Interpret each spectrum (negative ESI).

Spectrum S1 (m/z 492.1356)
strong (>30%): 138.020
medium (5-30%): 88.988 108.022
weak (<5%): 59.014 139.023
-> Ion formula probably C19H26NO14-. CE 27.5.
Peaks:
138.020: C6H4NO3-
88.988: C2HO4-
Candidates, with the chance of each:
O=[N+]([O-])c1ccc(OC2OC(COC3OCC(O)C(O)C3O)C(O)C(O)C2O)cc1 as [M+CH3COO]- 0.27
CC1OC(OC2C(Oc3ccc([N+](=O)[O-])cc3)OC(CO)C(O)C2O)C(O)C(O)C1O as [M+HCOO]- 0.16
O=[N+]([O-])c1ccc(OC2OC(CO)C(O)C(O)C2OC2OCC(O)C(O)C2O)cc1 as [M+CH3COO]- (in silico) 0.06
other 0.51

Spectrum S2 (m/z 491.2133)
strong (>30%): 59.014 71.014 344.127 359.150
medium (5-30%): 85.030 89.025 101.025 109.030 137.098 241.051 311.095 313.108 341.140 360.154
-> Low-mass fragments fit 137.098 C9H13O-, 109.030 C6H5O2-, 101.025 C4H5O3-, 89.025 C3H5O3-, 85.030 C4H5O2-, 71.014 C3H3O2-, 59.014 C2H3O2-. Possible markers: 89.025 (lactate). CE 27.5.

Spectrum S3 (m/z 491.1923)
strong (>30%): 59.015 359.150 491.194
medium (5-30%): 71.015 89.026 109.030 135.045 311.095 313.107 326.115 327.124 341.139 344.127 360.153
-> [M-H]- of C25H32O10; a weak lead is Schizandriside, COc1cc(C2c3cc(O)c(OC)cc3CC(CO)C2COC2OCC(O)C(O)C2O)ccc1O or something close to it. Likely class: Lignan glycosides. CE 27.5.
Peaks:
491.194: precursor
359.150: C20H23O6-
344.127: C19H20O6-•
341.139: C20H21O5-
327.124: C19H19O5-
326.115: C19H18O5-•
313.107: C18H17O5-
135.045: C8H7O2-
109.030: C6H5O2-
71.015: C3H3O2-
59.015: C2H3O2-
Candidates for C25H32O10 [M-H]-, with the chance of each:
Schizandriside, COc1cc(C2c3cc(O)c(OC)cc3CC(CO)C2COC2OCC(O)C(O)C2O)ccc1O 0.19
Isolariciresinol 9'-O-arabinofuranoside, COc1cc(C2c3cc(O)c(OC)cc3CC(CO)C2COC2OC(CO)C(O)C2O)ccc1O 0.06
other 0.75

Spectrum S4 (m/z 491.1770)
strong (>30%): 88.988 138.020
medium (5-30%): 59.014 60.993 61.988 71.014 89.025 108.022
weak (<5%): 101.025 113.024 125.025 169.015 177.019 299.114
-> Low-mass fragments fit 89.025 C3H5O3-, 71.014 C3H3O2-, 59.014 C2H3O2-. CE 27.5.

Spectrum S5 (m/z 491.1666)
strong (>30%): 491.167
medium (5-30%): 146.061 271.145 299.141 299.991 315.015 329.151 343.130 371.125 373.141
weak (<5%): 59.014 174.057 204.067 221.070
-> Ion formula probably C23H27N2O10-. CE 27.5.
Peaks:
491.167: precursor
373.141: C19H21N2O6-
371.125: C19H19N2O6-
343.130: C18H19N2O5-
329.151: C18H21N2O4-
299.141: C17H19N2O3-
271.145: C16H19N2O2-
221.070: C11H11NO4-•
204.067: C11H10NO3-
174.057: C10H8NO2-
146.061: C9H8NO-
59.014: C2H3O2-

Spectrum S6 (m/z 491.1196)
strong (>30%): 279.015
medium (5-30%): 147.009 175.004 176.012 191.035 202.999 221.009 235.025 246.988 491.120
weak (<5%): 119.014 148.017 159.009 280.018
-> Likely formula C23H24O12 ([M-H]-, ion C23H23O12-). CE 27.5.
Peaks:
491.120: precursor
279.015: C12H7O8-
235.025: C11H7O6-
191.035: C10H7O4-

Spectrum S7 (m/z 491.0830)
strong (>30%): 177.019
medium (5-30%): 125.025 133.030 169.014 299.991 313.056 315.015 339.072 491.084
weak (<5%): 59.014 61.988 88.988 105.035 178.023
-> [M-H]- of C22H20O13; a weak lead is O=C(OCC1OC(Oc2cc3ccc(=O)oc3cc2O)C(O)C(O)C1O)c1cc(O)c(O)c(O)c1 or something close to it. Likely class: Coumarins and derivatives. CE 27.5.
Peaks:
491.084: precursor
339.072: C15H15O9-
313.056: C13H13O9-
177.019: C9H5O4-
169.014: C7H5O5-
133.030: C8H5O2-
125.025: C6H5O3-

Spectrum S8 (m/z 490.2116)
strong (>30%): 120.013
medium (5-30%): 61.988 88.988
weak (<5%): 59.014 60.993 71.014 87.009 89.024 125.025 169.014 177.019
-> Ion formula probably C22H36NO9S-. CE 27.5.
Peaks:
120.013: C3H6NO2S-
88.988: C2HO4-

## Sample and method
Study organism: Quercus aliena var. acutiserrata
Acquired on: Q Exactive
Data set: Reference metabolome of Quercus aliena var. acutiserrata, several tissues, redundant spectra removed
